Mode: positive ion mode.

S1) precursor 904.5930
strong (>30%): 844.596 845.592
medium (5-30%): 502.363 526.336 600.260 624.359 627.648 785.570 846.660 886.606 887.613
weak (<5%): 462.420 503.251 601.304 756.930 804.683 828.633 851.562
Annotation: Ion formula probably C47H87NO13P+. tR 17.2 min.

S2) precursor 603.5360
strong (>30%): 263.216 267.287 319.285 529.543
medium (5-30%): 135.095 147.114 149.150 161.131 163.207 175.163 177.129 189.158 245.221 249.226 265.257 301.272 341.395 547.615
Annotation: Ion formula probably C39H71O4+. tR 17.2 min.

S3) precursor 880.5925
strong (>30%): 184.074 [C5H15NO4P+]
medium (5-30%): 125.000 [C2H6O4P+] 478.328 [C24H49NO6P+] 502.331 [C26H49NO6P+] 524.316 526.329 600.255 697.537 820.513 [C42H77O13P+•] 844.528
weak (<5%): 282.047 385.303 479.341 480.328 [C34H42NO+] 525.314 623.286 761.431 823.155
Annotation: Ion formula probably C45H87NO13P+. This scan alone may not settle the call. Confidence 0.69. tR 17.3 min.

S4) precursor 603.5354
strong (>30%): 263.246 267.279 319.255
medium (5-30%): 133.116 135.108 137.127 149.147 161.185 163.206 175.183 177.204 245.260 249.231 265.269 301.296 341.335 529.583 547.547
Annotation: Ion formula probably C39H71O4+. This scan alone may not settle the call. tR 17.4 min.

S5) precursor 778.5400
strong (>30%): 146.982 [C2H5NaO4P+] 573.489 595.472 719.465 [C39H69NaO8P+ (loss of C3H9N)]
medium (5-30%): 778.538 [C42H78NNaO8P+ (precursor)]
weak (<5%): 184.074 439.224 465.239
Annotation: Ion formula probably C42H78NNaO8P+. Class: Glycerophospholipids. Confidence 0.51. tR 17.4 min.

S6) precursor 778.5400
strong (>30%): 146.982 [C2H5NaO4P+] 573.489 595.472 719.465 [C39H69NaO8P+ (loss of C3H9N)]
medium (5-30%): 778.538 [C42H78NNaO8P+ (precursor)]
weak (<5%): 184.074 441.240 463.223 500.316
Annotation: Ion formula probably C42H78NNaO8P+. Class: Glycerophospholipids. Confidence 0.51. tR 17.6 min.

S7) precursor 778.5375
strong (>30%): 146.982 [C2H5NaO4P+] 573.489 595.472
medium (5-30%): 184.074 719.465 [C39H69NaO8P+ (loss of C3H9N)] 778.539 [C42H78NNaO8P+ (precursor)]
weak (<5%): 95.086 109.101 121.102 135.117 337.275 439.223 441.240 463.223 465.239
Annotation: Ion formula probably C42H78NNaO8P+. Confidence 0.51. tR 17.8 min.

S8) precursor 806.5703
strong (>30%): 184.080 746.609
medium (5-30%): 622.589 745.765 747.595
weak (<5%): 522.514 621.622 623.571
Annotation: Ion formula probably C46H81NO8P+. This scan alone may not settle the call. tR 17.8 min.

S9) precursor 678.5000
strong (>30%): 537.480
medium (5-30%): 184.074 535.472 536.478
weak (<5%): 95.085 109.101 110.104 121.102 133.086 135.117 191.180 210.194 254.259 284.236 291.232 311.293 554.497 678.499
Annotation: Ion formula probably C36H71NO8P+. What was isolated is the M+2 isotope of that ion. Confidence 0.50. tR 18.1 min.

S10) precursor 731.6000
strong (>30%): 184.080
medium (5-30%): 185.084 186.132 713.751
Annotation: Ion formula probably C41H82N2O6P+. What was isolated is the M+2 isotope of that ion. tR 18.6 min.

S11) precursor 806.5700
strong (>30%): 146.982 [C2H5NaO4P+] 623.503 747.495 [C41H73NaO8P+ (loss of C3H9N)] 806.570 [C44H82NNaO8P+ (precursor)]
medium (5-30%): 601.521
weak (<5%): 184.074 465.239 467.254
Annotation: Likely the lipid PC 36:3 (C44H82NO8P, [M+Na]+). Confidence 0.83. tR 19.1 min.

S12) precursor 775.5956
strong (>30%): 146.982 570.549 592.531 [C37H70NO4+]
medium (5-30%): 474.299 [C24H45NO6P+] 716.524 [C39H75NO8P+ (loss of C3H9N)] 775.598 [C42H84N2O8P+ (precursor)]
weak (<5%): 95.086 109.101 184.074 225.222 272.297 427.223 464.316 511.391 571.552 593.536 717.531
Annotation: Ion formula probably C42H84N2O8P+. Class: Glycerophospholipids. This scan alone may not settle the call. Confidence 0.80. tR 19.3 min.

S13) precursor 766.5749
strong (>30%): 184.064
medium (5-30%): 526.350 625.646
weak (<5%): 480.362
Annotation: Likely the lipid PC 36:3 (C44H82NO8P, [M+H-H2O]+). Confidence 0.78. tR 19.7 min.

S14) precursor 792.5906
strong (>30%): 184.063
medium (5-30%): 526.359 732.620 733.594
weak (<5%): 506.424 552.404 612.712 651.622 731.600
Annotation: Ion formula probably C46H83NO7P+. Some main peaks are unassigned, so the spectrum may be mixed. tR 19.9 min.

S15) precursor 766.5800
strong (>30%): 184.080 625.556 [C42H73O3+] 706.534 [C42H75O6P+•]
medium (5-30%): 586.573 707.521
weak (<5%): 264.287 526.331 604.606 624.691 626.251 705.606 722.499
Annotation: Ion formula probably C44H81NO7P+. This scan alone may not settle the call. Confidence 0.76. tR 19.9 min.

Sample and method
Acquired on: LTQ Velos ETD
Method: LC-MS/MS lipidomics positive mode
Run type: pooled QC
Study: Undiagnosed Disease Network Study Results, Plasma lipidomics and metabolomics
